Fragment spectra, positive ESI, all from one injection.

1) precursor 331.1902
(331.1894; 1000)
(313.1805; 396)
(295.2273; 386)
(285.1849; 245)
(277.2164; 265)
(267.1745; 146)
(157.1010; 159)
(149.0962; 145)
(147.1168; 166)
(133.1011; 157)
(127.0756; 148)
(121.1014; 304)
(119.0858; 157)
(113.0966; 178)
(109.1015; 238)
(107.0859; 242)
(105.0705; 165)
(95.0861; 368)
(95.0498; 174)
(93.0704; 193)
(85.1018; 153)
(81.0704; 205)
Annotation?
Neutral losses: H2O to 313.1805, CH2O2 to 285.1849, CH2O2 + H2O to 267.1745. Small ions: 149.0962 C10H13O+, 127.0756 C7H11O2+, 121.1014 C9H13+, 119.0858 C9H11+, 113.0966 C7H13O+, 109.1015 C8H13+, 107.0859 C8H11+, 105.0705 C8H9+, 95.0861 C7H11+, 95.0498 C6H7O+, 93.0704 C7H9+, 85.1018 C6H13+, 81.0704 C6H9+. Elutes at 8.7 min.

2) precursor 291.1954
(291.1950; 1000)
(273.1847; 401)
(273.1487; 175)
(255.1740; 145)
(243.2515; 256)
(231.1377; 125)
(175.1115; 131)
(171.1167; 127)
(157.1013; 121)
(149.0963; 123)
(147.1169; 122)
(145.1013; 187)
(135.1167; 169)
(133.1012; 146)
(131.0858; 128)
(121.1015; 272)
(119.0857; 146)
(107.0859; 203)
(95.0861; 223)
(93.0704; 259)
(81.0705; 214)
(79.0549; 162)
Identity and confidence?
Composition C18H27O3+; not identified further. (p = 1.00). Elutes at 8.8 min.
Assigned peaks: 79.0549 C6H7+; 81.0705 C6H9+; 93.0704 C7H9+; 95.0861 C7H11+; 107.0859 C8H11+; 119.0857 C9H11+; 121.1015 C9H13+; 131.0858 C10H11+; 133.1012 C10H13+; 135.1167 C10H15+; 145.1013 C11H13+; 147.1169 C11H15+; 149.0963 C10H13O+; 157.1013 C12H13+; 171.1167 C13H15+; 175.1115 C12H15O+; 291.1950 C18H27O3+ (precursor)

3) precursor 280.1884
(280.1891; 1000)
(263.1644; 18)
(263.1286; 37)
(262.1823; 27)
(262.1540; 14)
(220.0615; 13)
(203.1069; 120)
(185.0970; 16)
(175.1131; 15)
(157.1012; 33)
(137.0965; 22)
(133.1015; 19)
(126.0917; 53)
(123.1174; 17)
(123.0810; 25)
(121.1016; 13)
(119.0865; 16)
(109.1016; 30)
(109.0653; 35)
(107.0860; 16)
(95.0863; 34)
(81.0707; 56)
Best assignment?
Likely formula C14H27NO3 ([M+Na]+, ion C14H27NNaO3+). This ion alone may not settle the call. (p = 0.92). Elutes at 8.8 min.
Assigned peaks: 81.0707 C6H9+; 95.0863 C7H11+; 107.0860 C8H11+; 109.0653 C7H9O+; 109.1016 C8H13+; 119.0865 C9H11+; 121.1016 C9H13+; 123.0810 C8H11O+; 123.1174 C9H15+; 126.0917 C7H12NO+; 133.1015 C10H13+; 137.0965 C9H13O+; 157.1012 C12H13+; 175.1131 C12H15O+; 280.1891 C14H27NNaO3+ (precursor)

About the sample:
Source given for the study: environmental samples
Mass spectrometer: Q Exactive
Preparation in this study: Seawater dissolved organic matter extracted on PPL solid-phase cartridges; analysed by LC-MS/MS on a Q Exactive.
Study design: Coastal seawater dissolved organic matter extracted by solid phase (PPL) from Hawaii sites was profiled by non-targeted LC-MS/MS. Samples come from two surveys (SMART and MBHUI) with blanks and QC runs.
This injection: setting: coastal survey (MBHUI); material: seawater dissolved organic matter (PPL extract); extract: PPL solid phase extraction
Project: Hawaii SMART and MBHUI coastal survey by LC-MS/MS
